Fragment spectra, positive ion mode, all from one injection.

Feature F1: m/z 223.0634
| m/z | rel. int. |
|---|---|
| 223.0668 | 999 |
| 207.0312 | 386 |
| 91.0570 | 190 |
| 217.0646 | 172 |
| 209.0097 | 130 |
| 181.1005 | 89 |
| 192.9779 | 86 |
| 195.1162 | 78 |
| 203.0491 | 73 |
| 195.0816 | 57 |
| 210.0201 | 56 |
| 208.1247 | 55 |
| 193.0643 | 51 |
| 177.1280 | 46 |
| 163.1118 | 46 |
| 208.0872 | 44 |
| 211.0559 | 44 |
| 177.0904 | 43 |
No formula scored well. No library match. It comes off at 17.4 min.

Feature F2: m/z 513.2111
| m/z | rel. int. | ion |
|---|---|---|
| 149.0232 | 999 | C8H5O3+ |
| 193.0494 | 860 | C10H9O4+ |
| 217.0857 | 546 | C13H13O3+ |
| 359.0758 | 522 | C18H15O8+ |
| 341.0653 | 455 | C18H13O7+ |
| 427.1383 | 289 | C23H23O8+ loss of C5H10O |
| 69.0707 | 126 | C5H9+ |
| 261.1120 | 95 | C15H17O4+ |
| 199.0752 | 91 | C13H11O2+ |
| 194.0529 | 54 |  |
| 342.0681 | 53 |  |
| 360.0792 | 51 |  |
| 218.0894 | 47 |  |
| 150.0265 | 45 |  |
| 235.0963 | 44 | C13H15O4+ |
| 383.1115 | 37 |  |
| 401.1233 | 35 |  |
| 428.1412 | 35 |  |
Best ion formula, uncertain: C28H33O9+. It comes off at 17.4 min.

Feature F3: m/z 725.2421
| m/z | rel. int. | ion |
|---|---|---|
| 227.0525 | 999 | C8H12NaO6+ |
| 149.0232 | 761 | C8H5O3+ |
| 193.0494 | 576 | C10H9O4+ |
| 511.1573 | 264 | C25H28NaO10+ |
| 609.1786 | 180 | C26H34NaO15+ |
| 341.0657 | 161 | C18H13O7+ |
| 461.1422 | 150 | C21H26NaO10+ |
| 521.1744 | 137 |  |
| 217.0858 | 135 | C13H13O3+ |
| 281.1018 | 132 | C14H17O6+ |
| 363.1410 | 121 | C17H24NaO7+ |
| 255.0850 | 119 |  |
| 129.0522 | 115 | C4H10NaO3+ |
| 375.0716 | 113 | C18H15O9+ |
| 385.0949 | 108 | C11H22NaO13+ |
| 257.0790 | 108 | C13H14NaO4+ |
| 235.0956 | 103 | C13H15O4+ |
| 207.0650 | 71 | C11H11O4+ |
Ion C35H42NaO15+, likely [M+Na]+ of C35H42O15; structure open. This scan alone may not settle the call. It comes off at 17.5 min.

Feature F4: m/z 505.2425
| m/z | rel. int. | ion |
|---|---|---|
| 149.0233 | 999 | C8H5O3+ |
| 253.1071 | 924 | C13H17O5+ |
| 217.0859 | 760 | C13H13O3+ |
| 235.0965 | 376 | C13H15O4+ |
| 167.0338 | 374 | C8H7O4+ |
| 69.0697 | 367 | C5H9+ |
| 321.1696 | 319 | C18H25O5+ |
| 254.1104 | 144 |  |
| 218.0893 | 102 |  |
| 150.0266 | 95 |  |
| 99.0075 | 84 | C4H3O3+ |
| 322.1731 | 79 |  |
| 185.0808 | 78 | C9H13O4+ |
| 303.1588 | 68 | C18H23O4+ |
| 185.0443 | 56 | C8H9O5+ |
| 236.0998 | 48 |  |
| 87.0803 | 47 | C5H11O+ |
| 117.0182 | 47 | C4H5O4+ |
Best ion formula, uncertain: C27H37O9+. It comes off at 17.5 min.

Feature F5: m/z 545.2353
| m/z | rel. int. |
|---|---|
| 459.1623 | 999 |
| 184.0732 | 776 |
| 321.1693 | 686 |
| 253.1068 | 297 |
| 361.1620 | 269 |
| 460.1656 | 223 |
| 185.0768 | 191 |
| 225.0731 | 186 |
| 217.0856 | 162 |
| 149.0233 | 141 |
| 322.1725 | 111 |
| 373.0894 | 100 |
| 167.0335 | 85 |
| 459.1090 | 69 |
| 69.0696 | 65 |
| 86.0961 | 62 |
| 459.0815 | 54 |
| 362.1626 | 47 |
Low-mass fragments fit 167.0335 C8H7O4+, 86.0961 C5H12N+, 69.0696 C5H9+. No formula scored well. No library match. It comes off at 17.5 min.

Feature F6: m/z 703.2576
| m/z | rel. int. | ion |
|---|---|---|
| 255.0842 | 999 | C10H16NaO6+ |
| 149.0233 | 935 | C8H5O3+ |
| 489.1731 | 829 | C23H30NaO10+ |
| 207.0648 | 437 | C11H11O4+ |
| 373.0902 | 400 | C17H18NaO8+ |
| 104.1070 | 368 |  |
| 471.1609 | 348 |  |
| 587.1912 | 305 |  |
| 193.0498 | 275 | C10H9O4+ |
| 391.1749 | 274 | C21H27O7+ |
| 217.0856 | 246 | C13H13O3+ |
| 189.0548 | 231 | C11H9O3+ |
| 157.0494 | 202 | C7H9O4+ |
| 257.0781 | 162 | C13H14NaO4+ |
| 353.1608 | 152 |  |
| 587.2629 | 138 |  |
| 99.0077 | 133 | C4H3O3+ |
| 351.1840 | 125 |  |
Ion C33H44NaO15+, likely [M+Na]+ of C33H44O15; structure open. It comes off at 17.5 min.

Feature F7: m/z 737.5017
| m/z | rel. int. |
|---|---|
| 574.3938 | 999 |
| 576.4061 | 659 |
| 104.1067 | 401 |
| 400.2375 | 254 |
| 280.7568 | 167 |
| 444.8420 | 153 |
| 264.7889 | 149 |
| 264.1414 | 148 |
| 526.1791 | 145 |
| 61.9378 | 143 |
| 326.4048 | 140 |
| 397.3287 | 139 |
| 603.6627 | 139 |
Best ion formula, uncertain: C36H74NaO13+. This ion alone may not settle the call. It comes off at 17.6 min.

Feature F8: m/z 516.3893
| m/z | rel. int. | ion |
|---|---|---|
| 104.1069 | 999 | C5H14NO+ |
| 132.1020 | 302 | C6H14NO2+ |
| 178.1076 | 100 | C7H16NO4+ |
| 105.1101 | 43 |  |
| 86.0963 | 32 |  |
| 196.1335 | 26 |  |
| 252.1446 | 20 |  |
| 73.0283 | 16 |  |
| 133.1057 | 15 |  |
| 60.0807 | 14 |  |
[M+H]+ of C28H53NO7; a weak lead is LDGCC 18:1, CCCCCCCCC=CCCCCCCCC(=O)OCC(O)COC(OCC[N+](C)(C)C)C(=O)[O-] or something close to it. It comes off at 17.7 min.
Ranked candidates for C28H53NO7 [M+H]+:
LDGCC 18:1, CCCCCCCCC=CCCCCCCCC(=O)OCC(O)COC(OCC[N+](C)(C)C)C(=O)[O-] 0.63
other 0.37

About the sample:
Source given for the study: environmental samples
Mass spectrometer: Q Exactive
Preparation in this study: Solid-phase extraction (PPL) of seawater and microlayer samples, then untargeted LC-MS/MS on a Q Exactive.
This injection: material: total organic matter; setting: seaspray mesocosm; extract: solid-phase extraction (PPL)
Study: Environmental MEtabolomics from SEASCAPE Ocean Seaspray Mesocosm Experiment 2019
